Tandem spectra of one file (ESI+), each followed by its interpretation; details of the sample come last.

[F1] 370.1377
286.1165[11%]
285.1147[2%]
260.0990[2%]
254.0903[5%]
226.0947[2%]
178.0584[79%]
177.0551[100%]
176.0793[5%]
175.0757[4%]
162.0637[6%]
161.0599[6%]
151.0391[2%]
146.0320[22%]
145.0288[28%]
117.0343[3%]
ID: Likely curcumin, COc1cc(C=CC(=O)CC(=O)C=Cc2ccc(O)c(OC)c2)ccc1O (C21H20O6, [M+H]+). Class: Diarylheptanoids. What was isolated is the M+1 isotope of that ion. Retention 8.3 min.

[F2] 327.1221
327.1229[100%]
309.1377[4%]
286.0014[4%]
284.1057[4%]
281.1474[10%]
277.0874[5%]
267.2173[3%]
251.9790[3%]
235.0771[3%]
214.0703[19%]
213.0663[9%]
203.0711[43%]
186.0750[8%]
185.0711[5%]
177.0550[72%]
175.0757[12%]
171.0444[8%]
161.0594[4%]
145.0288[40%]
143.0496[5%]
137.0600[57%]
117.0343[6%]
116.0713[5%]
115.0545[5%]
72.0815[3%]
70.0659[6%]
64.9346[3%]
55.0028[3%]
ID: Tentatively 1,5-Bis(4-hydroxy-3-methoxyphenyl)-1,4-pentadien-3-one, COc1cc(C=CC(=O)C=Cc2ccc(O)c(OC)c2)ccc1O (C19H18O5, [M+H]+). Class: Cinnamic acids and derivatives. Retention 8.6 min.
Ranked candidates for C19H18O5 [M+H]+: 1,5-Bis(4-hydroxy-3-methoxyphenyl)-1,4-pentadien-3-one, COc1cc(C=CC(=O)C=Cc2ccc(O)c(OC)c2)ccc1O 0.59 | 1,5-bis(2-hydroxy-5-methoxyphenyl)penta-1,4-dien-3-one, COc1ccc(O)c(C=CC(=O)C=Cc2cc(OC)ccc2O)c1 0.09 | other 0.32
Annotated peaks: 327.1229 C19H19O5+ (precursor) | 277.0874 C18H13O3+ (CH6O2 lost) | 235.0771 C16H11O2+ (C3H8O3 lost) | 203.0711 C12H11O3+ (C7H8O2 lost) | 177.0550 C10H9O3+ (C9H10O2 lost) | 175.0757 C11H11O2+ (C8H8O3 lost) | 171.0444 C11H7O2+ (C8H12O3 lost) | 161.0594 C10H9O2+ (C9H10O3 lost) | 145.0288 C9H5O2+ (C10H14O3 lost) | 143.0496 C10H7O+ (C9H12O4 lost) | 137.0600 C8H9O2+ (C11H10O3 lost) | 117.0343 C8H5O+ | 115.0545 C9H7+

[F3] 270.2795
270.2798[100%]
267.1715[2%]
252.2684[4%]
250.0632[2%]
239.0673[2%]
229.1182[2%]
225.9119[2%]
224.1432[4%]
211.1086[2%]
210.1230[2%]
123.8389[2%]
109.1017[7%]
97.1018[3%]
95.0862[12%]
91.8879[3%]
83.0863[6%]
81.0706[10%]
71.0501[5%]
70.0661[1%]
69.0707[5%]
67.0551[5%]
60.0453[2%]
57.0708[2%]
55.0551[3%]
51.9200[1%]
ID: Ion C17H36NO+, likely [M+H]+ of C17H35NO; structure open. Retention 10.4 min.
Ranked candidates for C17H35NO [M+H]+: 1-deoxymethyl-3-dehydrosphinganine, CCCCCCCCCCCCCCCC(=O)CN 0.39 | other 0.61
Annotated peaks: 270.2798 C17H36NO+ (precursor) | 252.2684 C17H34N+ (H2O lost) | 109.1017 C8H13+ (C9H23NO lost) | 97.1018 C7H13+ (C10H23NO lost) | 95.0862 C7H11+ (C10H25NO lost) | 83.0863 C6H11+ (C11H25NO lost) | 81.0706 C6H9+ (C11H27NO lost) | 71.0501 C4H7O+ (C13H29N lost) | 70.0661 C4H8N+ | 69.0707 C5H9+ | 67.0551 C5H7+ | 60.0453 C2H6NO+ | 57.0708 C4H9+ | 55.0551 C4H7+

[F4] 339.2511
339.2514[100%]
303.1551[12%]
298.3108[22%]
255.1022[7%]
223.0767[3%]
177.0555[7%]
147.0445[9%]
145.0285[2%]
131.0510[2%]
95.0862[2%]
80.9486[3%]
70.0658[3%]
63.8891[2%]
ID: Low-mass fragments fit 95.0862 C7H11+, 70.0658 C4H8N+. Retention 10.8 min.

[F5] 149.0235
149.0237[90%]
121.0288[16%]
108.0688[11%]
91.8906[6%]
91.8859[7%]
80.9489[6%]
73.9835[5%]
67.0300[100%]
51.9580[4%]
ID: Tentative composition C8H5O3+. A better scan would help confirm this. Retention 12.5 min.

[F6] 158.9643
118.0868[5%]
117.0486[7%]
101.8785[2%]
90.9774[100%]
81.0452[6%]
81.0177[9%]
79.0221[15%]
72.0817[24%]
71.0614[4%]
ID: No confident match or formula. Retention 13.2 min.

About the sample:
Source: Bacteroides vulgatus
Instrument: Q Exactive
Preparation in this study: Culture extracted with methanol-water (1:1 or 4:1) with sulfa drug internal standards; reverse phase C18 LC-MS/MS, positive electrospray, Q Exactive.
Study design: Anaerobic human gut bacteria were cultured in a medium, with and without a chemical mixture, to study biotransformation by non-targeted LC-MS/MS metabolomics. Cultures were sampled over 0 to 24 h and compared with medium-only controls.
This injection: extract: methanol-water 1:1; method: C18 reverse phase, positive ESI, Q Exactive; strain: ATCC 8482; treatment: chemical mixture added; time: 6 h
Data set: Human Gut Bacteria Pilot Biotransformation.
